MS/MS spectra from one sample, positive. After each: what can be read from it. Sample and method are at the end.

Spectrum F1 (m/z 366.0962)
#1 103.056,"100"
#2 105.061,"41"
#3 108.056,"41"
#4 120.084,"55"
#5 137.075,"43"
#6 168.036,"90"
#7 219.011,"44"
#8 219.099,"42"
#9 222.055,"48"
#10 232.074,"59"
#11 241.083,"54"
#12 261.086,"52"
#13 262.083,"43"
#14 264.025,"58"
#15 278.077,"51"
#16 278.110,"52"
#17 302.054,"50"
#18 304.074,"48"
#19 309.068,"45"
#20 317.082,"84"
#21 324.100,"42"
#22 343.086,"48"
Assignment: Formula candidates: C12H20N3O8S+ 0.13. tR 5.1 min.

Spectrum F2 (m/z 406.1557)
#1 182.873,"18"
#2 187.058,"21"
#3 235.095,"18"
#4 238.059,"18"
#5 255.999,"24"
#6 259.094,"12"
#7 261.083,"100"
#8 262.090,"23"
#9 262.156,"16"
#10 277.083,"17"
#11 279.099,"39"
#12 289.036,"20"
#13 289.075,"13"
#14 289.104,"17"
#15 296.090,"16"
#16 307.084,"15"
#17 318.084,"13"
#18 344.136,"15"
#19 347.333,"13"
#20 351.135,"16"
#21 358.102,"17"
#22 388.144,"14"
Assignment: Tentative composition C23H21FN3O3+. tR 5.0 min.
Fragment ions: 187.058: C12H8FO+ | 259.094: C19H12F+ | 261.083: C17H10FN2+ | 289.104: C20H14FO+ | 296.090: C21H11FN+ | 307.084: C21H11N2O+ (loss of C2H10FNO2) | 358.102: C21H13FN3O2+ (loss of C2H8O) | 388.144: C23H19FN3O2+ (loss of H2O)

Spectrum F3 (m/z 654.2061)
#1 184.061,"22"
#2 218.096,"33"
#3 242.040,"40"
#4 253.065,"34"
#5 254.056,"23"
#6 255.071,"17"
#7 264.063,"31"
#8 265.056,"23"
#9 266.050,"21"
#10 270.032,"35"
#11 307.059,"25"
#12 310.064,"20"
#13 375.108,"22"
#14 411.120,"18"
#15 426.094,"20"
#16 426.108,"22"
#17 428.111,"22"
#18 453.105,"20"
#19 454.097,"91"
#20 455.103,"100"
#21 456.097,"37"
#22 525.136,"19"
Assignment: Formula candidates: C29H36NO16+ 0.15. tR 5.0 min.

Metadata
Mass spectrometer: maXis
Study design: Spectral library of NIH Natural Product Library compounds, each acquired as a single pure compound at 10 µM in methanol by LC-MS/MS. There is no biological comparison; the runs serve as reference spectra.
Sample: material: natural product library compound MLS001160036; method: Bruker maXis qTOF, positive ESI, C18 reversed phase LC-MS/MS; run type: standard
Project: NIH Natural Products Library
MassIVE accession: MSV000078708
